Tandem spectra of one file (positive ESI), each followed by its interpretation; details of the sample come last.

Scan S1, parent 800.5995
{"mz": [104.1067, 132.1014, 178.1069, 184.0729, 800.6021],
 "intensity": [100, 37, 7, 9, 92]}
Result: Best ion formula, uncertain: C48H82NO8+. Eluted at 1335 s.
Annotated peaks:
m/z 800.6021 precursor
m/z 178.1069 C7H16NO4+
m/z 132.1014 C6H14NO2+
m/z 104.1067 C5H14NO+

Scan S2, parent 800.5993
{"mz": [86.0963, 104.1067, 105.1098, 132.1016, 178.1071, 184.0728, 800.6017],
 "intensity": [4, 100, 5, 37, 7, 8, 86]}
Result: Best ion formula, uncertain: C48H82NO8+. Eluted at 1336 s.
Annotated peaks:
m/z 800.6017 precursor
m/z 178.1071 C7H16NO4+
m/z 132.1016 C6H14NO2+
m/z 104.1067 C5H14NO+
m/z 86.0963 C5H12N+

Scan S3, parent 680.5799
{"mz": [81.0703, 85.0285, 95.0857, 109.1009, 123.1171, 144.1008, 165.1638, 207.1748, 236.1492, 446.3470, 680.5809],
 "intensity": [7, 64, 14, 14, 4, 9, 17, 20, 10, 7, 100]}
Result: By mass alone: 165.1638 C12H21+, 123.1171 C9H15+, 109.1009 C8H13+, 95.0857 C7H11+, 85.0285 C4H5O2+, 81.0703 C6H9+. Eluted at 1355 s.

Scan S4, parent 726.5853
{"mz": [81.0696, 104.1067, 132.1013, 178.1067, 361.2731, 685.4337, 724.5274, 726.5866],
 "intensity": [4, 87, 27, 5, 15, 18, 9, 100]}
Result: Ion C42H80NO8+, likely [M+H]+ of C42H79NO8; structure open. Class: Glycerolipids. This scan alone may not settle the call. Confidence 0.91. Eluted at 1365 s.
Annotated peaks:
m/z 726.5866 precursor
m/z 361.2731 C23H37O3+
m/z 178.1067 C7H16NO4+
m/z 132.1013 C6H14NO2+
m/z 104.1067 C5H14NO+
m/z 81.0696 C6H9+

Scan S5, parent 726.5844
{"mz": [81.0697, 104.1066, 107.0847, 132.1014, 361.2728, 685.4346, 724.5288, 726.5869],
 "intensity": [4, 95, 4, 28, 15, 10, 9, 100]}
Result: Ion C42H80NO8+, likely [M+H]+ of C42H79NO8; structure open. Class: Glycerolipids. This scan alone may not settle the call. Confidence 0.91. Eluted at 1367 s.
Annotated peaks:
m/z 726.5869 precursor
m/z 361.2728 C23H37O3+
m/z 132.1014 C6H14NO2+
m/z 104.1066 C5H14NO+

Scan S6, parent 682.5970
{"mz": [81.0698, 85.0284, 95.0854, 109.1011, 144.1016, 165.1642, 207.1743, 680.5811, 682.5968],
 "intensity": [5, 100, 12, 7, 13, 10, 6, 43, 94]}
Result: Formula candidates: C41H80NO6+, score 0.39. By mass alone: 144.1016 C7H14NO2+, 109.1011 C8H13+, 95.0854 C7H11+, 85.0284 C4H5O2+, 81.0698 C6H9+. Eluted at 1379 s.

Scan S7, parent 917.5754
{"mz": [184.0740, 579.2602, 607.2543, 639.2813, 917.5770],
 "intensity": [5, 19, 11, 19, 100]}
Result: Tentatively C=Cc1c(C)c2cc3nc(c4c5nc(cc6[nH]c(cc1[nH]2)c(C)c6CC)C(C)=C5C(=O)OC4(OC)C(=O)OC)C(CCC(=O)OCC=C(C)CCCC(C)CCCC(C)CCCC(C)C)C3C or a related isomer (C56H76N4O7, [M+H]+). Class: Tetrapyrroles and derivatives. Confidence 0.51. Eluted at 1396 s.
Annotated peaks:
m/z 917.5770 precursor
m/z 639.2813 C36H39N4O7+
m/z 607.2543 C35H35N4O6+
m/z 579.2602 C34H35N4O5+
m/z 184.0740 C10H8N4+•
Chance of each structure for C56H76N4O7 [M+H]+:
C=Cc1c(C)c2cc3nc(c4c5nc(cc6[nH]c(cc1[nH]2)c(C)c6CC)C(C)=C5C(=O)OC4(OC)C(=O)OC)C(CCC(=O)OCC=C(C)CCCC(C)CCCC(C)CCCC(C)C)C3C: 0.23
C=Cc1c2[nH]c(c1C)C=C1N=C(C(=C(O)C(=O)OC)C3=NC(=CC4=NC(=C2)C(C)=C4CC)C(C)=C3C(=O)OC)C(CCC(=O)OCC=C(C)CCCC(C)CCCC(C)CCCC(C)C)C1C: 0.23
C=CC1=C(C)C2=NC1=CC1=NC(=CC3=C(C)C4=C(O)C(OOC)(C(=O)OC)C(=C5NC(=C2)C(C)C5CCC(=O)OCC=C(C)CCCC(C)CCCC(C)CCCC(C)C)C4=N3)C(CC)=C1C: 0.03
other: 0.51

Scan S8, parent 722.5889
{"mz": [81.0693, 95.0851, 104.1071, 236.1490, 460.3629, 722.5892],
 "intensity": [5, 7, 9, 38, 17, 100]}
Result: Formula candidates: C43H80NO7+, score 0.82. The first would be C43H79NO7 as [M+H]+. If C43H80NO7+: fragment formulas: 460.3629 C25H50NO6+, 236.1490 C10H22NO5+, 104.1071 C5H14NO+, 95.0851 C7H11+, 81.0693 C6H9+. Eluted at 1396 s.

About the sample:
Organism: Orbicella faveolata
Mass spectrometer: impact II
Preparation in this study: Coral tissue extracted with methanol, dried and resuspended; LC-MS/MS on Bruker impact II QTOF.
Treatment: amoxicillin
Setting: ECA
Time: Summer
Material: coral tissue extract
Dataset: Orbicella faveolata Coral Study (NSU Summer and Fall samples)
